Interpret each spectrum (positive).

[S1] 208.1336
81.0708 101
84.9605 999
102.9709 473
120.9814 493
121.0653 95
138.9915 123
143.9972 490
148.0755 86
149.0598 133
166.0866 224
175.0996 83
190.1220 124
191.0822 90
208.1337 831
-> Best ion formula, uncertain: C12H18NO2+. The call may need more than this one scan. Much of the strong signal is not assigned to this ion. tR 17.5 min.

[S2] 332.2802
81.0706 316 C6H9+
95.0498 150 C6H7O+
95.0861 314 C7H11+
98.9847 803
105.0698 171 C8H9+
109.1015 212 C8H13+
135.0030 999
251.2010 611 C16H27O2+ (C2H11NO2 lost)
260.0298 151
269.2116 755 C16H29O3+ (C2H9NO lost)
315.1886 158
332.2792 199 precursor
-> Best ion formula, uncertain: C18H38NO4+. tR 17.5 min.
Candidates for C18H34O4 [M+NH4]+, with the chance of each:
- diethyl tetradecanedioate, CCOC(=O)CCCCCCCCCCCCC(=O)OCC: 0.05
- Octadecanedioic acid, O=C(O)CCCCCCCCCCCCCCCCC(=O)O: 0.03
- 16-ethoxy-16-oxohexadecanoic acid, CCOC(=O)CCCCCCCCCCCCCCC(=O)O: 0.03
- not listed: 0.89

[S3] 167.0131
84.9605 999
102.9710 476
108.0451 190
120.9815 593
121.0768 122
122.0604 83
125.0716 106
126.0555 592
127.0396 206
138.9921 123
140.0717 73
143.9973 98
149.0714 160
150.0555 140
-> Probably not a sample metabolite as such: calcium adduct ion, CaC5H7N2O2+. tR 17.5 min.

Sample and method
Source: Cyrtopodium glutiniferum
MS platform: Q Exactive Plus
Study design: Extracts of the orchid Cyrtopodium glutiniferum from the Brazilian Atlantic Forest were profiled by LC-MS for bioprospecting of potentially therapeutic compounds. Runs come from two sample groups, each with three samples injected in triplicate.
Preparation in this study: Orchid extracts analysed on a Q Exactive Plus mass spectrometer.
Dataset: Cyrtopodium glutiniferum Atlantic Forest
